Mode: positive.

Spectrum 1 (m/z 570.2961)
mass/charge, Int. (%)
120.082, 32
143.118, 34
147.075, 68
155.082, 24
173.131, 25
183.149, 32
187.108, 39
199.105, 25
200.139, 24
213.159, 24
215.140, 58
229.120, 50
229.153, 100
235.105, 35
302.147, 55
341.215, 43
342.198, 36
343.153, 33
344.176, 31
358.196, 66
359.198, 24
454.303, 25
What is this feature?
Small ions: 155.082 C7H11N2O2+, 143.118 C7H15N2O+. No confident formula. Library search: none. It comes off at 3.8 min.

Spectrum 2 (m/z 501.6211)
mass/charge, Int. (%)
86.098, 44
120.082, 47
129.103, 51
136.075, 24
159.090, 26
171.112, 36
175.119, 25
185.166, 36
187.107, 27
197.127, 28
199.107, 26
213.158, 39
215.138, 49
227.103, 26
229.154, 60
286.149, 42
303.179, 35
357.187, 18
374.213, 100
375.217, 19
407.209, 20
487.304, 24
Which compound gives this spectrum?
Small ions: 129.103 C6H13N2O+. No confident formula. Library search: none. It comes off at 3.8 min.

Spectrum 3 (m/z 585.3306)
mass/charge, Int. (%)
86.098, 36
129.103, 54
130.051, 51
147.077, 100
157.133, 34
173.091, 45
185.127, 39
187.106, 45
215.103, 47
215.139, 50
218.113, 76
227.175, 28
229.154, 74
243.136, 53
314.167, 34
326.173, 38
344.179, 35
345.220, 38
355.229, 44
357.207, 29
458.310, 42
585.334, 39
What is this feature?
Small ions: 147.077 C5H11N2O3+, 130.051 C5H8NO3+, 129.103 C6H13N2O+. No confident formula. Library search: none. It comes off at 3.8 min.

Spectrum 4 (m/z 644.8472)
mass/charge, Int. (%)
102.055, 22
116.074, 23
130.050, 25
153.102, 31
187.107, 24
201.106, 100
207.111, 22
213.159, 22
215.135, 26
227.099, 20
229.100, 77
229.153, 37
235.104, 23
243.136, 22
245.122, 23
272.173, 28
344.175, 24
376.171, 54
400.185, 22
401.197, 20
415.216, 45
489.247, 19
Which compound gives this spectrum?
Small ions: 153.102 C8H13N2O+, 130.050 C5H8NO3+, 102.055 C4H8NO2+. No confident formula. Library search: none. It comes off at 3.8 min.

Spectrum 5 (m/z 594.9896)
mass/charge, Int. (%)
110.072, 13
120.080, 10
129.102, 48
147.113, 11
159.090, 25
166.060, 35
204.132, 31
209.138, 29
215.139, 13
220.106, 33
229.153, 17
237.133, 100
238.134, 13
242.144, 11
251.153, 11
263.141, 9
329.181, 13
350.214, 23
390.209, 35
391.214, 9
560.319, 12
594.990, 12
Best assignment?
Small ions: 147.113 C6H15N2O2+. No confident formula. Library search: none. It comes off at 3.8 min.

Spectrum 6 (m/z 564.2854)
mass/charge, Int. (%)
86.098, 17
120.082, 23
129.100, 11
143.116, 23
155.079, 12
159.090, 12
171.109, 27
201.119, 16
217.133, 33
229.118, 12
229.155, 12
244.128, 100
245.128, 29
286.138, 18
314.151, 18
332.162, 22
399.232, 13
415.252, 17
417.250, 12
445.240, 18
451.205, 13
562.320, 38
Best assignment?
Small ions: 120.082 C8H10N+. No confident formula. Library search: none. It comes off at 3.9 min.

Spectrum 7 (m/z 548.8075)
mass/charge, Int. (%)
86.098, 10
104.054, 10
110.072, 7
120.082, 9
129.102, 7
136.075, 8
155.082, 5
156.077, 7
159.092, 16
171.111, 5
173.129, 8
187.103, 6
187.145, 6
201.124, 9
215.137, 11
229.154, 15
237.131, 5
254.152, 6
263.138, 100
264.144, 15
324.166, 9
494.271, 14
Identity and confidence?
Small ions: 159.092 C10H11N2+, 156.077 C6H10N3O2+, 120.082 C8H10N+, 110.072 C5H8N3+. No confident formula. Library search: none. It comes off at 3.9 min.

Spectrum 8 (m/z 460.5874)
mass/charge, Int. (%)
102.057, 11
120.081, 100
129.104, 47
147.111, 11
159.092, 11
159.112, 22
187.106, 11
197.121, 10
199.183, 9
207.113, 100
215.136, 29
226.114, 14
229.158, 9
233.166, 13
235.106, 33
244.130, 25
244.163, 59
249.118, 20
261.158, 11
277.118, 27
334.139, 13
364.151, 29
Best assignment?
Small ions: 159.092 C10H11N2+, 120.081 C8H10N+. No confident formula. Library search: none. It comes off at 3.9 min.

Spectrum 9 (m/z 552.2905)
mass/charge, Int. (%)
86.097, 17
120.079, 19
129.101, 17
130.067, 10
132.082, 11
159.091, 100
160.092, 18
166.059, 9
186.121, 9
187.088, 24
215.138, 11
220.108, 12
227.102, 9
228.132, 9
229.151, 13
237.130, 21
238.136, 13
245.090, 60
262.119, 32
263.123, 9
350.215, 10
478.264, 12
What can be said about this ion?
Small ions: 132.082 C9H10N+, 86.097 C5H12N+. No confident formula. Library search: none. It comes off at 3.9 min.

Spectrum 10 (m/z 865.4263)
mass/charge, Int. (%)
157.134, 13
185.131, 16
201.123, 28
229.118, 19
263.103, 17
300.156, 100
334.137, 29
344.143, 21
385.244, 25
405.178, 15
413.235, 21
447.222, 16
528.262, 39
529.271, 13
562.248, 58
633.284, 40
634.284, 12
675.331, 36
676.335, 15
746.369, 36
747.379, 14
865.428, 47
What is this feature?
Small ions: 157.134 C8H17N2O+. No confident formula. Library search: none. It comes off at 4.0 min.

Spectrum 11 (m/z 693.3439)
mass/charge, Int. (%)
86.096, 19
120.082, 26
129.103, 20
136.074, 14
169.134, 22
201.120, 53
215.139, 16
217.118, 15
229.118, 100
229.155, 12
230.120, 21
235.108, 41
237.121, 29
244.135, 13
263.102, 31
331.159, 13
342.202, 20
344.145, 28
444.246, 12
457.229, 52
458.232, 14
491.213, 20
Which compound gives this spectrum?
Small ions: 169.134 C9H17N2O+, 120.082 C8H10N+, 86.096 C5H12N+. No confident formula. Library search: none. It comes off at 4.0 min.

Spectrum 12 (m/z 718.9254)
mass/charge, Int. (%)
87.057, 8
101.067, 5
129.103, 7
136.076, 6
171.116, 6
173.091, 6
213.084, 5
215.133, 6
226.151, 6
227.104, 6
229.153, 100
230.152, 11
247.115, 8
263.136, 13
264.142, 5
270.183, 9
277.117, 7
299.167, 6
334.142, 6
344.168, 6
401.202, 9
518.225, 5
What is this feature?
Small ions: 136.076 C8H10NO+, 129.103 C6H13N2O+. No confident formula. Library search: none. It comes off at 4.0 min.

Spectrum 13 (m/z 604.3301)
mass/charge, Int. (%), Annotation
86.098, 34, 
120.081, 30, C8H10N+
129.104, 20, 
136.077, 21, 
173.091, 19, 
173.122, 15, 
185.128, 18, 
201.084, 17, 
201.123, 36, C9H17N2O3+
211.145, 16, C11H19N2O2+
213.161, 29, C11H21N2O2+
215.138, 66, 
229.116, 32, C5H17N4O6+
229.155, 55, C11H21N2O3+
230.156, 19, 
243.133, 23, C9H17N5O3+•
245.124, 16, 
263.137, 100, 
338.204, 15, C12H28N5O6+
342.200, 21, C11H28N5O7+
356.218, 15, C17H30N3O5+
399.224, 25, C18H31N4O6+
What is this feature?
Ion formula probably C30H46N5O8+. It comes off at 4.1 min.

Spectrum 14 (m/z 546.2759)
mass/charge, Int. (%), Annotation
86.098, 14, 
120.082, 38, 
127.089, 20, 
129.104, 29, 
136.076, 16, C8H10NO+
155.081, 61, C7H11N2O2+
158.099, 45, 
159.092, 19, C10H11N2+
171.111, 15, 
173.094, 20, C10H11N3+•
183.147, 22, 
186.091, 21, C10H10N4+•
200.139, 28, C9H18N3O2+
203.120, 100, 
207.112, 14, C9H13N5O+•
229.156, 18, C11H21N2O3+
231.112, 27, C11H13N5O+•
240.167, 15, C7H22N5O4+
247.112, 28, C18H15O+
286.156, 14, C16H20N3O2+
300.129, 15, 
302.155, 14, 
Best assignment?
Ion formula probably C23H40N5O10+. The call may need more than this one scan. It comes off at 4.1 min.

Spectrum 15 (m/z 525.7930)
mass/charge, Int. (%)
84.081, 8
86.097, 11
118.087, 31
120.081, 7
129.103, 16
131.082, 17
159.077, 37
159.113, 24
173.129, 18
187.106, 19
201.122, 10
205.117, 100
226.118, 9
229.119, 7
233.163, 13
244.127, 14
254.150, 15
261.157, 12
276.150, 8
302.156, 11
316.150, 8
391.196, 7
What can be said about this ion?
Small ions: 173.129 C8H17N2O2+, 159.077 C6H11N2O3+, 131.082 C5H11N2O2+, 129.103 C6H13N2O+, 120.081 C8H10N+, 118.087 C5H12NO2+, 86.097 C5H12N+, 84.081 C5H10N+. No confident formula. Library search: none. It comes off at 4.1 min.

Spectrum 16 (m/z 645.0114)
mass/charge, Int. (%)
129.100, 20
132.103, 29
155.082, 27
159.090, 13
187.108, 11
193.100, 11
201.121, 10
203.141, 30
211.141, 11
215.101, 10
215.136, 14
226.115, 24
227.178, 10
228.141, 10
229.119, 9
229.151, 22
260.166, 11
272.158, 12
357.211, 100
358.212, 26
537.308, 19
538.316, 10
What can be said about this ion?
Small ions: 155.082 C7H11N2O2+, 132.103 C6H14NO2+. No confident formula. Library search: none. It comes off at 4.1 min.

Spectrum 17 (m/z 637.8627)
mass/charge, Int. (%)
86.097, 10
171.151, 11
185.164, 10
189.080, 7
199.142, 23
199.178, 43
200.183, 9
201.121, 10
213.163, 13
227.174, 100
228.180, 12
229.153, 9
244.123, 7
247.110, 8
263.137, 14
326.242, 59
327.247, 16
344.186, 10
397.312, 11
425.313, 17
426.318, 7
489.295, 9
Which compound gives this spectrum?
Small ions: 86.097 C5H12N+. No confident formula. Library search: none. It comes off at 4.1 min.

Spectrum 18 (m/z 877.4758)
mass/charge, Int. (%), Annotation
129.096, 8, 
136.078, 9, 
213.154, 11, 
243.138, 7, C16H19O2+
256.143, 7, 
270.153, 6, 
274.170, 6, 
284.139, 10, 
312.230, 13, C16H30N3O3+
326.180, 6, 
388.108, 6, C25H14N3O2+
403.195, 100, C15H27N6O7+
462.259, 18, 
463.267, 8, 
475.298, 10, 
476.289, 7, C24H38N5O5+
480.277, 23, 
481.281, 9, 
496.273, 8, 
498.287, 7, 
566.254, 12, C35H36NO6+
877.479, 15, precursor
Identity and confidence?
Likely Spinorphin, CC(C)CC(N)C(=O)NC(C(=O)NC(C(=O)NC(Cc1ccc(O)cc1)C(=O)N1CCCC1C(=O)NC(Cc1c[nH]c2ccccc12)C(=O)NC(C(=O)O)C(C)O)C(C)C)C(C)C or a close isomer (C45H64N8O10, [M+H]+). It comes off at 4.2 min.
Ranked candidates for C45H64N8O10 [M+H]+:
Spinorphin, CC(C)CC(N)C(=O)NC(C(=O)NC(C(=O)NC(Cc1ccc(O)cc1)C(=O)N1CCCC1C(=O)NC(Cc1c[nH]c2ccccc12)C(=O)NC(C(=O)O)C(C)O)C(C)C)C(C)C 0.70
something else 0.30

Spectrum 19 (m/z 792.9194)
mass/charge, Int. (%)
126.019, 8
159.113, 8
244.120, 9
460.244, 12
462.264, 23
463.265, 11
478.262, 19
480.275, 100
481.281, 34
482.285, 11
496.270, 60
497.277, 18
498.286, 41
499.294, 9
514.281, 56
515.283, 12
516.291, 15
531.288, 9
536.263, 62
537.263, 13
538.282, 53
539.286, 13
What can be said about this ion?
Small ions: 126.019 C5H4NO3+. No confident formula. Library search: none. It comes off at 4.4 min.

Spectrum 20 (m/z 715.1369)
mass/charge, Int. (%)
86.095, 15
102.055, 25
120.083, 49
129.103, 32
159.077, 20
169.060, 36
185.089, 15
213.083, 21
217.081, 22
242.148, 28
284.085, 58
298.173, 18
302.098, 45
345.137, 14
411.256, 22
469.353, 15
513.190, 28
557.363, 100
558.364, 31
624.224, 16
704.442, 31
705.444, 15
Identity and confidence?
Small ions: 159.077 C6H11N2O3+, 102.055 C4H8NO2+. No confident formula. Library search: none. It comes off at 4.5 min.

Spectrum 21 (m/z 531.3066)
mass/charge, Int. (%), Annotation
126.022, 100, C2H8NO3S+
159.117, 16, C12H15+
173.132, 10, C13H17+
199.149, 12, C15H19+
208.063, 14, C13H8N2O+•
227.142, 12, 
317.225, 11, 
319.239, 12, C19H31N2O2+
325.251, 9, 
335.235, 66, C19H31N2O3+ loss of C7H16O4S
336.240, 19, 
337.251, 34, 
353.245, 47, C19H33N2O4+ loss of C7H14O3S
354.249, 12, 
355.263, 19, C24H35O2+ loss of C2H12N2O5S
371.255, 16, C19H35N2O5+ loss of C7H12O2S
460.248, 28, C23H40O7S+•
462.265, 27, 
478.258, 31, 
480.277, 23, 
496.272, 24, C26H42NO6S+ loss of H2O + NH3
497.269, 10, C25H41N2O6S+ loss of CH6O
Which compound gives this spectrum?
Ion formula probably C26H47N2O7S+. Class: Steroids and steroid derivatives. It comes off at 4.5 min.
Ranked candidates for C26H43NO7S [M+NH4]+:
CC(CCC(=O)NCCS(=O)(=O)O)C1CCC2C3C(=O)C(O)C4CC(O)CCC4(C)C3CCC12C (in silico) 0.14
something else 0.86

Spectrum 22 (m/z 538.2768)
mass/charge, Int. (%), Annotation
148.004, 100, 
149.007, 6, 
150.001, 3, 
393.232, 11, C19H37O6S+ loss of C7H8NNaO
410.272, 3, 
411.251, 33, 
412.250, 13, 
484.249, 4, 
500.245, 4, 
502.254, 13, 
518.255, 6, 
519.260, 4, 
520.256, 6, 
536.261, 5, 
What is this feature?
Likely Taurocholic acid, CC(CCC(=O)NCCS(=O)(=O)O)C1CCC2C3C(O)CC4CC(O)CCC4(C)C3CC(O)C12C or a close isomer (C26H45NO7S, [M+Na]+). It comes off at 4.5 min.
Ranked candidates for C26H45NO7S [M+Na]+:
taurohyocholic acid, CC(CCC(=O)NCCS(=O)(=O)O)C1CCC2C3C(O)C(O)C4CC(O)CCC4(C)C3CCC12C 0.16
Taurocholic acid, CC(CCC(=O)NCCS(=O)(=O)O)C1CCC2C3C(O)CC4CC(O)CCC4(C)C3CC(O)C12C 0.12
CC(CCC(=O)NCCS(=O)(=O)O)C1CCC2C3CC(O)C4CC(O)CCC4(C)C3CC(O)C12C 0.04
CC(CCC(=O)NCCS(=O)(=O)O)C1CCC2C3C(O)CC4CC(O)CCC4(C)C3C(O)CC12C 0.03
something else 0.65

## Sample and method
Species: Mus musculus
Acquired on: maXis 4G
Preparation in this study: Samples extracted with methanol-water (7:3) with sulfadimethoxine internal standard; reverse phase C18 LC-MS on a maXis qTOF, positive electrospray.
Sample: treatment: vehicle; material: duodenum; extract: methanol-water (7:3)
Study: Bile acids gavage experiment
Keywords: bile acids, mice
